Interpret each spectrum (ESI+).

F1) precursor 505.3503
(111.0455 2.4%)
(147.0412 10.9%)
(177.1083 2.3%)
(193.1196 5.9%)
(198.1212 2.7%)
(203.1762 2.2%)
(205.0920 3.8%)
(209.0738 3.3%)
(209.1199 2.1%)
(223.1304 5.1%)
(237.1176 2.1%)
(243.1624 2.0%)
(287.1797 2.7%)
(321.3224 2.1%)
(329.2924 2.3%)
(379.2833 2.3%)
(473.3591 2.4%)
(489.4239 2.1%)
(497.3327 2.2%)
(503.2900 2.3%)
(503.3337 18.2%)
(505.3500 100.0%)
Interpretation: Tentative composition C28H50NaO6+. Retention time: 474 s.

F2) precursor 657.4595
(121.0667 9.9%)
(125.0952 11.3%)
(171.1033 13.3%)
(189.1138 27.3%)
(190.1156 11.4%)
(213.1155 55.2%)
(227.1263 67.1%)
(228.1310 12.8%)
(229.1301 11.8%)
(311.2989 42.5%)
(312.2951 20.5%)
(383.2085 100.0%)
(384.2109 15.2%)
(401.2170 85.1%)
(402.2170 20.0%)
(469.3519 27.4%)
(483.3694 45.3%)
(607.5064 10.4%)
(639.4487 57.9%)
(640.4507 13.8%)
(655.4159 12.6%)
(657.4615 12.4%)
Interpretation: Tentative composition C36H65O10+. Retention time: 477 s.
Fragment ions: 657.4615 C36H65O10+ (precursor); 639.4487 C36H63O9+ (loss of H2O); 483.3694 C28H51O6+ (loss of C8H14O4); 469.3519 C27H49O6+ (loss of C9H16O4); 401.2170 C20H33O8+; 383.2085 C20H31O7+; 227.1263 C12H19O4+; 125.0952 C8H13O+

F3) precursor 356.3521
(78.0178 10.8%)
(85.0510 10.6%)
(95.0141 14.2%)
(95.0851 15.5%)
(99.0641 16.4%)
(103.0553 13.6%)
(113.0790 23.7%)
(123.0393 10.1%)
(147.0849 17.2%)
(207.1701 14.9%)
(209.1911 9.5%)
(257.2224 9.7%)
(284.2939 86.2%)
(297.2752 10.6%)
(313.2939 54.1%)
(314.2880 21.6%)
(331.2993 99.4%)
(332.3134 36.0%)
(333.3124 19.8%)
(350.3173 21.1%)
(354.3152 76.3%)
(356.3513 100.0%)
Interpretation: Tentative composition C22H46NO2+. Much of the strong signal is not assigned to this ion. Retention time: 479 s.

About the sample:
Organism: Homo sapiens
Mass spectrometer: maXis
Study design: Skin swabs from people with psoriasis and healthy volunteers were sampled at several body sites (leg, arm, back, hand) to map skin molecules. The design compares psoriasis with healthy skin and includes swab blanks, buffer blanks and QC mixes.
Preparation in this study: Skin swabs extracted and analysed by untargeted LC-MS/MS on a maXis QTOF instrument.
Clinical group: healthy
Material: skin swab
Project: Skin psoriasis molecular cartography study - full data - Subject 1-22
Tags: Skin, Psoriasis
